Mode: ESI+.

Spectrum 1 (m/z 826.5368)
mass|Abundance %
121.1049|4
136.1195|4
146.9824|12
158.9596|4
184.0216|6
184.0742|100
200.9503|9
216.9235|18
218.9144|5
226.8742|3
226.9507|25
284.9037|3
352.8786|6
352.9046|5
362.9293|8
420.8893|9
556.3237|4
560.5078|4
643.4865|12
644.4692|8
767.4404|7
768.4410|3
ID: Likely the lipid PC 40:9;O (C48H78NO9P, [M+H-H2O]+). Observed at 9.5 min.
Peak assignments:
  644.4692: C42H62NO4+ (C6H15O4P lost)

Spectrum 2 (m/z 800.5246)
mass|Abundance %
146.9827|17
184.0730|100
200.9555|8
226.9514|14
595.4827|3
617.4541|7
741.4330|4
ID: Likely the lipid PC 38:9 (C46H74NO8P, [M+H]+). This scan alone may not settle the call. Observed at 9.1 min.
Peak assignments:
  184.0730: C5H15NO4P+
  146.9827: C4H4O4P+

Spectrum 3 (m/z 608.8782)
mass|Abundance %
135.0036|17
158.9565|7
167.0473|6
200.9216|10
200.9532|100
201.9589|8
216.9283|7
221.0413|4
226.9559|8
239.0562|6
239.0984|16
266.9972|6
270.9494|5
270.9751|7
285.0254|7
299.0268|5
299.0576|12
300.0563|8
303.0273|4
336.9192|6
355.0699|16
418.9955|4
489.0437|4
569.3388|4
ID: Reads as inorganic or metal-containing ion. Observed at 9.8 min.

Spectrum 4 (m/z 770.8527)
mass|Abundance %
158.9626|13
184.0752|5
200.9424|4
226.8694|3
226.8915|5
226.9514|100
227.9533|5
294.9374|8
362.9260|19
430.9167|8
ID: Reads as salt cluster ion (C11H7O18F6Na10+). Observed at 9.7 min.

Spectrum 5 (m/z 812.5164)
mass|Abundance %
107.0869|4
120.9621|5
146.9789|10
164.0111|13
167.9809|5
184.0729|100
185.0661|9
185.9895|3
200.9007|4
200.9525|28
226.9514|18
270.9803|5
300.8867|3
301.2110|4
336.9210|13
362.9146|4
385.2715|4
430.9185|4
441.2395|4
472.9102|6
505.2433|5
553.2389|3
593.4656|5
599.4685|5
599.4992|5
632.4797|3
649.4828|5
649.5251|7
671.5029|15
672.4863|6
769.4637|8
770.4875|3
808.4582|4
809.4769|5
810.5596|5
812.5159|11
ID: Tentative composition C47H75NO8P+. This scan alone may not settle the call. Observed at 9.0 min.
Peak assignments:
  812.5159: C47H75NO8P+ (precursor)
  671.5029: C45H67O4+ (C2H8NO4P lost)
  599.4992: C39H67O4+
  593.4656: C36H66O4P+
  184.0729: C5H15NO4P+
  164.0111: C4H7NO4P+

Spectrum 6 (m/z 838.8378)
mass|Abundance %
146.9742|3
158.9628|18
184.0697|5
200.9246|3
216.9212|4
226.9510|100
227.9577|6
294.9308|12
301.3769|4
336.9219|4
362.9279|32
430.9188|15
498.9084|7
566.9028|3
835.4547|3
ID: Reads as salt cluster ion (C12H12O24Na13+). Observed at 9.8 min.

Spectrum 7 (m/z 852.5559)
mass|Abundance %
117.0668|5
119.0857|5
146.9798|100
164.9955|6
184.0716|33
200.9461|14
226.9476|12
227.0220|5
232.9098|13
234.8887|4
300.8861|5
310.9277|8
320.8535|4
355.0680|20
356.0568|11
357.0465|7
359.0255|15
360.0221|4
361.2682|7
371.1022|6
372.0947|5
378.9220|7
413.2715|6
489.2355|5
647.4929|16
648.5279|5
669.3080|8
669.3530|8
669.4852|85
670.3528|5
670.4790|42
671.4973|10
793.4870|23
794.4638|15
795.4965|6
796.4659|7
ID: Mass differences fit C3H9N to 793.4870. Low-mass fragments fit 119.0857 C9H11+. No formula scored well. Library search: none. Observed at 9.3 min.

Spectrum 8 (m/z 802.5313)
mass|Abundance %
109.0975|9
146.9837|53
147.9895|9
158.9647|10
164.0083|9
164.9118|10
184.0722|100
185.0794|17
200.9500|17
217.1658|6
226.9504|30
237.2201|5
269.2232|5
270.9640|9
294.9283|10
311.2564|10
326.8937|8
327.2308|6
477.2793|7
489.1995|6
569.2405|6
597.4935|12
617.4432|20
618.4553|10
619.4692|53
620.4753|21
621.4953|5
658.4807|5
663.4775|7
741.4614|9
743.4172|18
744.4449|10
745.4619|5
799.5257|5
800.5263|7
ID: Composition C44H78NNaO8P+; not identified further. Class: Glycerophospholipids. This scan alone may not settle the call. Observed at 9.3 min.
Peak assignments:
  489.1995: C24H35NaO7P+
  164.0083: C2H8NNaO4P+
  146.9837: C4H4O4P+

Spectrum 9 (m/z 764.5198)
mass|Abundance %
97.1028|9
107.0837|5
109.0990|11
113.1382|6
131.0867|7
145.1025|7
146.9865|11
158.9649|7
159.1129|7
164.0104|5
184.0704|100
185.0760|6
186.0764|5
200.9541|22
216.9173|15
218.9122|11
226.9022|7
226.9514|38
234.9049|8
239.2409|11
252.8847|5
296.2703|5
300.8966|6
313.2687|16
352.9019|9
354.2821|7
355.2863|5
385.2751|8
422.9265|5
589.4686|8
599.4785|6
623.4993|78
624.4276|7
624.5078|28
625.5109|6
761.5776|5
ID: Composition C43H75NO8P+; not identified further. Observed at 9.0 min.

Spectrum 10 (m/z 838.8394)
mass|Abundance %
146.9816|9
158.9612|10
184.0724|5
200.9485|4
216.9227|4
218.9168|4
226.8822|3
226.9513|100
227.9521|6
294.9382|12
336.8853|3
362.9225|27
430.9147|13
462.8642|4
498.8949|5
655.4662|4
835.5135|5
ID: Reads as salt cluster ion (C12H8O20F6Na11+). Observed at 9.7 min.

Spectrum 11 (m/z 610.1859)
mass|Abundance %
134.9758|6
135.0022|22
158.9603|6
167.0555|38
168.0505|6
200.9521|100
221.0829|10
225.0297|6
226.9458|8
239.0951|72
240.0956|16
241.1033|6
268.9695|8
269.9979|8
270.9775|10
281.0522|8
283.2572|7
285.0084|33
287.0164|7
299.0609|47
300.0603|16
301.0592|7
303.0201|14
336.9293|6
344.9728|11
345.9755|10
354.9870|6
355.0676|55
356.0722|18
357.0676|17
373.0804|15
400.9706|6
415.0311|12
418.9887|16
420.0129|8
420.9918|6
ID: Reads as siloxane background ion. Observed at 9.8 min.

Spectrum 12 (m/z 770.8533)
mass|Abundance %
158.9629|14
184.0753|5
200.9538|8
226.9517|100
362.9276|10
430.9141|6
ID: Reads as salt cluster ion (C11H7O18F6Na10+). Observed at 9.9 min.

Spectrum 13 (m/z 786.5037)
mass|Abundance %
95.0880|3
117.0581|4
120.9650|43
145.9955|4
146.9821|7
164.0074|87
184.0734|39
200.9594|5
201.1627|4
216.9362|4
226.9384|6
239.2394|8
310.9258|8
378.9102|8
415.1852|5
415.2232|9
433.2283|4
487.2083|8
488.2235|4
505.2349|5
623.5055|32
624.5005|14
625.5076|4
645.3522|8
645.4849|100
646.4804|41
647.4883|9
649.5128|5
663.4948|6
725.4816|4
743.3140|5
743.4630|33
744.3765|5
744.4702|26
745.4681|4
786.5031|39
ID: Tentative composition C43H74NNaO8P+. Another ion of the same compound would help confirm this. Observed at 9.1 min.
Peak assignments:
  786.5031: C43H74NNaO8P+ (precursor)
  744.4702: C41H70NaO8P+•
  743.4630: C41H69NaO8P+ (C2H5N lost)
  649.5128: C41H70NaO4+ (C2H4NO4P lost)
  645.3522: C34H55NaO8P+ (C9H19N lost)
  624.5005: C40H66NO4+ (C3H8NaO4P lost)
  623.5055: C41H67O4+ (C2H7NNaO4P lost)
  433.2283: C19H39NaO7P+
  164.0074: C2H8NNaO4P+
  146.9821: C2H5NaO4P+

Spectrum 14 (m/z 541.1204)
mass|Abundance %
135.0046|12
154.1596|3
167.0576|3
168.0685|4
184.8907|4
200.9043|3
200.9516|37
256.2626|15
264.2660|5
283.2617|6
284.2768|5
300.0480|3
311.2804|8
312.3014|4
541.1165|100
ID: Reads as siloxane background ion. This scan alone may not settle the call. Observed at 9.3 min.

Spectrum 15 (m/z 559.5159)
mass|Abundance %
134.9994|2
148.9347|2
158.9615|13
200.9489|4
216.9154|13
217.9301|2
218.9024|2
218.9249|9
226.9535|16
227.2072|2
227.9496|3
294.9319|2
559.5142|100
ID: Reads as inorganic or metal-containing ion. Observed at 9.8 min.

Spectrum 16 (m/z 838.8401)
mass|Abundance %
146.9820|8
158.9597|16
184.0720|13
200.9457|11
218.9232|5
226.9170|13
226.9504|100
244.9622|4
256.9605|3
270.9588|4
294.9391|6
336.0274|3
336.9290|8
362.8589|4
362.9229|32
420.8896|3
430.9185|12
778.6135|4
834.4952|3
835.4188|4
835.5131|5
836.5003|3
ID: Reads as salt cluster ion (C12H8O20F6Na11+). Observed at 9.6 min.

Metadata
Source given for the study: animalia
Acquired on: maXis
Preparation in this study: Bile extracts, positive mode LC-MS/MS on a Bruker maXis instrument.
Method: positive mode LC-MS/MS, maXis
Material: bile
Data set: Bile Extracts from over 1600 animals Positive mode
Tags: Bile Acids, Animals, Bile Salts
